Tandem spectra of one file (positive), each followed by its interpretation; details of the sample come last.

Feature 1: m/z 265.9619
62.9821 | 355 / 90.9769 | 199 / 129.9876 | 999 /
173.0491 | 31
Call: Likely inorganic or metal-containing ion. Retention time: 8.7 min.

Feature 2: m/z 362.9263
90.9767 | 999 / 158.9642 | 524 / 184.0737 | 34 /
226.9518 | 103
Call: Probably not a sample metabolite as such: salt cluster ion, C5H5O10Na6+. Retention time: 8.7 min.

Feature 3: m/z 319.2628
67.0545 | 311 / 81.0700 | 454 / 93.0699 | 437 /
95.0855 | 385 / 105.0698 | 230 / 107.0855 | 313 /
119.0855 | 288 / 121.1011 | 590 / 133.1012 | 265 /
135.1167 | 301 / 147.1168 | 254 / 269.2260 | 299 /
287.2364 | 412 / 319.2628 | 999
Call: Tentatively the lipid FA 20:3;O methyl ester (C21H36O3, [M+H-H2O]+). Retention time: 8.7 min.
Fragment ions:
- 67.0545: C5H7+
- 81.0700: C6H9+
- 93.0699: C7H9+
- 95.0855: C7H11+
- 105.0698: C8H9+
- 107.0855: C8H11+
- 119.0855: C9H11+
- 121.1011: C9H13+
- 133.1012: C10H13+
- 135.1167: C10H15+
- 147.1168: C11H15+
- 269.2260: C20H29+ (loss of CH6O2)
- 287.2364: C20H31O+ (loss of CH4O)
- 319.2628: precursor

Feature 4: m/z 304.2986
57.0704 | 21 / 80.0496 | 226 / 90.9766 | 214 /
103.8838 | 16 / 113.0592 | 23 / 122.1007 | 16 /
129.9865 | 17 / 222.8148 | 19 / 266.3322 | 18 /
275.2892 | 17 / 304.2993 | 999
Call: Composition C21H38N+; not identified further. This scan alone may not settle the call. Retention time: 8.7 min.

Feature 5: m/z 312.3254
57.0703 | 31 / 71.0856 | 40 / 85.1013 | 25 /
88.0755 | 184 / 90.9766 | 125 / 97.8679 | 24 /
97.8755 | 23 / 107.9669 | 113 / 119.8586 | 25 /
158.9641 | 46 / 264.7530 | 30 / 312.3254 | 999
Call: Ion formula probably C20H42NO+. Retention time: 8.8 min.

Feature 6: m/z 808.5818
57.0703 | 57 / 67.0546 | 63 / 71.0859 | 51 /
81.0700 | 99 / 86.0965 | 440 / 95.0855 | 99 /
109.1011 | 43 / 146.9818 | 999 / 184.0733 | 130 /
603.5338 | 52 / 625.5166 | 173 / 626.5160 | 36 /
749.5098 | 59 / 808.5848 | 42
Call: Ion C44H84NNaO8P+, likely [M+Na]+ of C44H84NO8P; structure open. Retention time: 8.8 min.
Fragment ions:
- 57.0703: C4H9+
- 67.0546: C5H7+
- 71.0859: C5H11+
- 81.0700: C6H9+
- 86.0965: C5H12N+
- 95.0855: C7H11+
- 109.1011: C8H13+
- 146.9818: C2H5NaO4P+
- 749.5098: C41H75NaO8P+ (loss of C3H9N)
- 808.5848: precursor

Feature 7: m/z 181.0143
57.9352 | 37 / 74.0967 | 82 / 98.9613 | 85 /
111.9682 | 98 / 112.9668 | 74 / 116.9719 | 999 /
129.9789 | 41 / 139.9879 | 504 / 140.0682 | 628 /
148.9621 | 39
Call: Likely inorganic or metal-containing ion. Retention time: 8.8 min.

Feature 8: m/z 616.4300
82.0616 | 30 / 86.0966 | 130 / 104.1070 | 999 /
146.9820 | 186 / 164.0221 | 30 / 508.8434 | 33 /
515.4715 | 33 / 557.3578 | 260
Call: Ion formula probably C31H64NNaO7P+. Retention time: 8.8 min.
Fragment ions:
- 86.0966: C5H12N+
- 104.1070: C5H14NO+
- 146.9820: C2H5NaO4P+
- 557.3578: C28H55NaO7P+ (loss of C3H9N)

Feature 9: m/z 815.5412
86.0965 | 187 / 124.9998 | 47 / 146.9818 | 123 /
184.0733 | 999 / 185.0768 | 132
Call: Ion formula probably C45H78NNaO8P+. The selected precursor is its M+1 isotope peak. Retention time: 8.8 min.

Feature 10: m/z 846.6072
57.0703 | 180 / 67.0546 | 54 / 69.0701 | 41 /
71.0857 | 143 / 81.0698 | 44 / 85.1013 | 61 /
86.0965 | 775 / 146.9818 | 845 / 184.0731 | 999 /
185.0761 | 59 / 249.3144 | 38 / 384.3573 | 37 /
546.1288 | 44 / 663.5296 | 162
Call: Low-mass fragments fit 86.0965 C5H12N+, 85.1013 C6H13+, 71.0857 C5H11+, 67.0546 C5H7+, 57.0703 C4H9+. Retention time: 8.9 min.

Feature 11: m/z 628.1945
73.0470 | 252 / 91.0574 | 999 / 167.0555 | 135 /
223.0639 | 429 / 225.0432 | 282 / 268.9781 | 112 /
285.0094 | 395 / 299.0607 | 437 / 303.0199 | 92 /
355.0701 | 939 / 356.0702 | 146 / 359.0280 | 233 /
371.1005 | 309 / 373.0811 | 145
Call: Likely siloxane background ion. Retention time: 8.9 min.

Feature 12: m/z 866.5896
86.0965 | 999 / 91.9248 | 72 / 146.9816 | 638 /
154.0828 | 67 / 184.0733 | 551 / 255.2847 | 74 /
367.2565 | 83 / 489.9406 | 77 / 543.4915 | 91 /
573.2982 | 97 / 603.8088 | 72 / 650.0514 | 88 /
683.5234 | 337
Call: Tentatively the lipid PC 40:6;O2 (C48H84NO10P, [M+H]+). Retention time: 8.9 min.
Fragment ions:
- 86.0965: C5H12N+
- 184.0733: C5H15NO4P+

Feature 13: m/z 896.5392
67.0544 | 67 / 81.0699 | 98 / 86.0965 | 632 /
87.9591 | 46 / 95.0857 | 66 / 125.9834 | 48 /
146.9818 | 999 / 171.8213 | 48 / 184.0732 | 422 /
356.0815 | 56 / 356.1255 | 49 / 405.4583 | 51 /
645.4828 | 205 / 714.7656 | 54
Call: Low-mass fragments fit 95.0857 C7H11+, 86.0965 C5H12N+, 81.0699 C6H9+, 67.0544 C5H7+. Retention time: 8.9 min.

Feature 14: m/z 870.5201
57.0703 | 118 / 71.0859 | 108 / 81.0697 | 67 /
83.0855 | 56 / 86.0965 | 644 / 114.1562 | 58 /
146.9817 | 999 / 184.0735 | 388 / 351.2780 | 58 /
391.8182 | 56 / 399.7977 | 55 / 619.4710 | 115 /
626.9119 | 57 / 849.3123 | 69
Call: Low-mass fragments fit 86.0965 C5H12N+, 83.0855 C6H11+, 81.0697 C6H9+, 71.0859 C5H11+, 57.0703 C4H9+. Retention time: 8.9 min.

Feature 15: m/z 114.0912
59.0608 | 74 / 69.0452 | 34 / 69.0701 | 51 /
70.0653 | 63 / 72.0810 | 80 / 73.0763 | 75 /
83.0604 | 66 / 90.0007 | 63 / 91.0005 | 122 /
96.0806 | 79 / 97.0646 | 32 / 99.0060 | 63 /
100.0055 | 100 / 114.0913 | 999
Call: Ion C6H12NO+, likely [M+H]+ of C6H11NO; structure open. Retention time: 8.9 min.

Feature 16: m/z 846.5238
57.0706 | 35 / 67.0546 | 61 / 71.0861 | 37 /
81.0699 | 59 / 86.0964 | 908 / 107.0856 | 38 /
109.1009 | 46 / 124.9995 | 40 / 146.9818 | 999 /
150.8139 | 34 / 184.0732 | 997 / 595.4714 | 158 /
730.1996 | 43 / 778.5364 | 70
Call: Low-mass fragments fit 86.0964 C5H12N+, 81.0699 C6H9+, 67.0546 C5H7+. Retention time: 8.9 min.

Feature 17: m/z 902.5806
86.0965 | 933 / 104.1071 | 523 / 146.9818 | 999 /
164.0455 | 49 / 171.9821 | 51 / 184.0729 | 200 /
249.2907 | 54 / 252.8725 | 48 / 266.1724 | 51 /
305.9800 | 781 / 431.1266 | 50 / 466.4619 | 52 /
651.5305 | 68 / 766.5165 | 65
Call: Low-mass fragments fit 104.1071 C5H14NO+, 86.0965 C5H12N+. Often a marker: 104.1071 (choline); isomers are possible. Retention time: 8.9 min.

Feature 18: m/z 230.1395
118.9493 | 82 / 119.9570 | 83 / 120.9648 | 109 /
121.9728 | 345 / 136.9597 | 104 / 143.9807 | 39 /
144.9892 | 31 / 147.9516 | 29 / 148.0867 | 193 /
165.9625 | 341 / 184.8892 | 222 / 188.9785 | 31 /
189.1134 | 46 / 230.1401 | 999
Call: Composition C12H16N5+; not identified further. This scan alone may not settle the call. Retention time: 9.0 min.

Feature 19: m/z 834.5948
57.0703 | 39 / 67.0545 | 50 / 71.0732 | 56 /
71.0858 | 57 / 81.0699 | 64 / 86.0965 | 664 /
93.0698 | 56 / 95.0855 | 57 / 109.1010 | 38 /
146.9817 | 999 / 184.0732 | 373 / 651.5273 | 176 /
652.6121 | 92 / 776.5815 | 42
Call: Ion C46H86NNaO8P+, likely [M+Na]+ of C46H86NO8P; structure open. Likely class: Glycerophospholipids. Retention time: 9.0 min.
Fragment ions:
- 67.0545: C5H7+
- 71.0858: C5H11+
- 81.0699: C6H9+
- 86.0965: C5H12N+
- 93.0698: C7H9+
- 95.0855: C7H11+
- 146.9817: C2H5NaO4P+

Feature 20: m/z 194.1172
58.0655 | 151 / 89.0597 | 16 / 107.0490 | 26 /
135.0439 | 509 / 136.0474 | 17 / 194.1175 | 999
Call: [M]+ of C11H16NO2; best candidate, uncertain: (4-carboxyphenyl)methyl-trimethylazanium, C[N+](C)(C)Cc1ccc(C(=O)O)cc1. Retention time: 9.0 min.
Fragment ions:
- 58.0655: C3H8N+
- 107.0490: C7H7O+ (loss of C4H9NO)
- 135.0439: C8H7O2+ (loss of C3H9N)
- 194.1175: precursor
Candidates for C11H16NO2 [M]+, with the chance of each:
- (4-carboxyphenyl)methyl-trimethylazanium, C[N+](C)(C)Cc1ccc(C(=O)O)cc1 58%
- (3-carboxyphenyl)methyl-trimethylazanium, C[N+](C)(C)Cc1cccc(C(=O)O)c1 6%
- not listed 36%

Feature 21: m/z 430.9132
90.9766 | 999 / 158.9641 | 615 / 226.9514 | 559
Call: Probably not a sample metabolite as such: salt cluster ion, C6H6O12Na7+. Retention time: 9.0 min.

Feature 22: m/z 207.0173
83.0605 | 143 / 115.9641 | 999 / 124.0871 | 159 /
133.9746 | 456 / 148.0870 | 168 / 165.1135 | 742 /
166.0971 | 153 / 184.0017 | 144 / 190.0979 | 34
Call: Low-mass fragments fit 83.0605 C4H7N2+. Retention time: 9.0 min.

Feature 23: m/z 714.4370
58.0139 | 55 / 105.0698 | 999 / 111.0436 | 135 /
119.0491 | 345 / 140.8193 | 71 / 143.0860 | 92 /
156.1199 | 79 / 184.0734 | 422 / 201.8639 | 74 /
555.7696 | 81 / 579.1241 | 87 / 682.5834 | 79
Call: Low-mass fragments fit 143.0860 C11H11+, 105.0698 C8H9+. Ranked ion formulas (unconfirmed): C44H60NO7+ 0.26. Retention time: 9.0 min.

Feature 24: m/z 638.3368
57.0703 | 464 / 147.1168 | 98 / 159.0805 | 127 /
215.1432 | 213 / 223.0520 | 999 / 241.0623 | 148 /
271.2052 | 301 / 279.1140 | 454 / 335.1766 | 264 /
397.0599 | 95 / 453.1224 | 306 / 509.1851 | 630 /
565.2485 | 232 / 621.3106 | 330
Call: [M+NH4]+ of C33H50O7P2; best candidate, uncertain: CC(C)(C)c1ccc(OP2OCC3(CO2)COP(=O)(Oc2ccc(C(C)(C)C)cc2C(C)(C)C)OC3)c(C(C)(C)C)c1. Retention time: 9.0 min.
Fragment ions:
- 57.0703: C4H9+
- 147.1168: C11H15+
- 159.0805: C11H11O+
- 215.1432: C15H19O+
- 223.0520: C11H12O3P+
- 241.0623: C11H14O4P+
- 271.2052: C19H27O+
- 279.1140: C15H20O3P+
- 335.1766: C19H28O3P+
- 397.0599: C17H19O7P2+
- 453.1224: C21H27O7P2+
- 509.1851: C25H35O7P2+
- 565.2485: C29H43O7P2+ (loss of C4H11N)
- 621.3106: C33H51O7P2+ (loss of NH3)
Candidates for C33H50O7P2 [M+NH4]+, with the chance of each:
- CC(C)(C)c1ccc(OP2OCC3(CO2)COP(=O)(Oc2ccc(C(C)(C)C)cc2C(C)(C)C)OC3)c(C(C)(C)C)c1 55%
- not listed 45%

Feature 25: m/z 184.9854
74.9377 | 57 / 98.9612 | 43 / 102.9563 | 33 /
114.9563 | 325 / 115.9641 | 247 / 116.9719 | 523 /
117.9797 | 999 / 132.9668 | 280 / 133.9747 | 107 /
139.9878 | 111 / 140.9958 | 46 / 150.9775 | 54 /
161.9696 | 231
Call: Likely inorganic or metal-containing ion. Retention time: 9.1 min.

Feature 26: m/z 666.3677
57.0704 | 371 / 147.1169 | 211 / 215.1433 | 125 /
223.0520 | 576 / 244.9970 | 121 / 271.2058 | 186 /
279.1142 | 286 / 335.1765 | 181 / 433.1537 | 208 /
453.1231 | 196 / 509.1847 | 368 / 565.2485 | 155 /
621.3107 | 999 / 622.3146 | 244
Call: Losses from the precursor: C2H7N to 621.3107. Low-mass fragments fit 147.1169 C11H15+, 57.0704 C4H9+. Retention time: 9.1 min.

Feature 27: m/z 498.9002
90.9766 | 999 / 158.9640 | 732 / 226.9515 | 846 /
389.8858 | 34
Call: Probably not a sample metabolite as such: salt cluster ion, C7H3O10F6Na6+. Retention time: 9.1 min.

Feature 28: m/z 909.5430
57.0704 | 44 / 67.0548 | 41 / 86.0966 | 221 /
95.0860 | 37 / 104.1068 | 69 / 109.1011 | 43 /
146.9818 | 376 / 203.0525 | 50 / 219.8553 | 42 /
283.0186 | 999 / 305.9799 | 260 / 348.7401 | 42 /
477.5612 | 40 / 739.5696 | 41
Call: Low-mass fragments fit 104.1068 C5H14NO+, 86.0966 C5H12N+. Often a marker: 86.0966 (leucine or isoleucine immonium); isomers are possible. Retention time: 9.1 min.

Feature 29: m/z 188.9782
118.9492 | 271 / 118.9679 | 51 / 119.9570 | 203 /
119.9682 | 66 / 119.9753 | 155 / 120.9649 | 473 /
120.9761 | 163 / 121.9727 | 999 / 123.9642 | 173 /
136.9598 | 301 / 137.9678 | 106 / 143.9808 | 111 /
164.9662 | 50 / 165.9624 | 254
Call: Likely inorganic or metal-containing ion. Retention time: 9.1 min.
